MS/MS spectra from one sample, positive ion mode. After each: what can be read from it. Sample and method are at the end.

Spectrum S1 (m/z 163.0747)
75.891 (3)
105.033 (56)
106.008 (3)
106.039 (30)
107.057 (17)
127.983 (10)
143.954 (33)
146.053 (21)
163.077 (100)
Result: Best ion formula, uncertain: C10H11O2+. May be an in-source fragment. Retention time: 591 s.

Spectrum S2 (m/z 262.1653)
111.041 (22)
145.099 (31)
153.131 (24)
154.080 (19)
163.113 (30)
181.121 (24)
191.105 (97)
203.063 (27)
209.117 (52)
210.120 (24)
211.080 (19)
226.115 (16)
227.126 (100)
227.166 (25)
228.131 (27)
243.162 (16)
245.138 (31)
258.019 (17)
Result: Best ion formula, uncertain: C12H24NO5+. Retention time: 204 s.

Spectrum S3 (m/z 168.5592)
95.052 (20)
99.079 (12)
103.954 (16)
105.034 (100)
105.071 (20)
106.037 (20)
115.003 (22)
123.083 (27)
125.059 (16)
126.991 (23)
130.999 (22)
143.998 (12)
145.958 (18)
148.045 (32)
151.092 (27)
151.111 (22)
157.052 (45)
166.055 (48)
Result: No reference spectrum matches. Formula: undetermined. Retention time: 252 s.

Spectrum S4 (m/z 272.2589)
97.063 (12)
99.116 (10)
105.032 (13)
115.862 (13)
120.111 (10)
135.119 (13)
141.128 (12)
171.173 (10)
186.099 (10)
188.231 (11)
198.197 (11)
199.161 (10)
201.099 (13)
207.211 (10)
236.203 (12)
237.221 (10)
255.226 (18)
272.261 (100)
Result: Best ion formula, uncertain: C16H34NO2+. A better scan would help confirm this. Retention time: 374 s.

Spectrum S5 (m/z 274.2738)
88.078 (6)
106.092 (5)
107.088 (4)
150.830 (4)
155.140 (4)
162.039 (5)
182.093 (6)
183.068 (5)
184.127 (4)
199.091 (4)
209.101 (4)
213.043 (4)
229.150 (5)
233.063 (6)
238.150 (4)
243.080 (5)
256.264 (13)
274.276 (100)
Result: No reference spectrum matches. Formula: undetermined. Precursor loses H2O to 256.264. By mass alone: 88.078 C4H10NO+. Retention time: 285 s.

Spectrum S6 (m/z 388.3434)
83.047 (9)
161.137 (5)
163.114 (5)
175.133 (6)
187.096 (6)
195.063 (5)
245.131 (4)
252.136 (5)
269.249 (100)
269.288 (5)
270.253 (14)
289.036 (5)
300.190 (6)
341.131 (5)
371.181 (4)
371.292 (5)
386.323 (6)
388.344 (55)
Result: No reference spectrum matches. Tentative formulas, best first: C22H46NO4+, score 0.21. Retention time: 355 s.

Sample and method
Organism: Homo sapiens
Acquired on: maXis
Preparation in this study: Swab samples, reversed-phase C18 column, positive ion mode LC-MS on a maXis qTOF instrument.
Run details: method: C18 column, positive mode, maXis; material: skin swab, foot
Data set: Surferbiome Morocco
